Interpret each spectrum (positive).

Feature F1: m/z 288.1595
72.0812:168[C4H10N+] 90.9767:337 98.0602:264[C5H8NO+] 99.0442:153[C5H7O2+] 109.1012:179[C8H13+] 165.1151:211[C10H15NO+•] 167.1070:204[C10H15O2+] 253.1436:197 271.1544:174 288.1595:999[C17H22NO3+ (precursor)]
Identity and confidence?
Ion formula probably C17H22NO3+. Confidence 0.83. RT = 223 s

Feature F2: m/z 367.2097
59.0496:41[C3H7O+] 101.0599:999[C5H9O2+] 116.0707:47 123.0806:31 157.0974:42 164.1070:36 211.0944:100[C9H16NaO4+] 225.1600:60 349.1992:30 367.2092:548[C18H32NaO6+ (precursor)]
What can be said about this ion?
Ion formula probably C18H32NaO6+. Confidence 0.73. RT = 225 s

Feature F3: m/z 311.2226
81.0701:122[C6H9+] 95.0856:130[C7H11+] 105.0336:162[C7H5O+] 107.0493:140[C7H7O+] 107.0857:119[C8H11+] 123.0808:140[C8H11O+] 145.0498:164[C6H9O4+] 149.0600:999[C9H9O2+] 275.2016:157[C18H27O2+ (loss of 2 H2O)] 289.0732:224
What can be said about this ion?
Ion formula probably C18H31O4+. Confidence 0.87. RT = 223 s

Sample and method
Organism: Homo sapiens
MS platform: Q Exactive
Study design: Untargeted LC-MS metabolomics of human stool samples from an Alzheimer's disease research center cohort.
Material: stool
Project: U19 Stanford ADRC Samples
Accession: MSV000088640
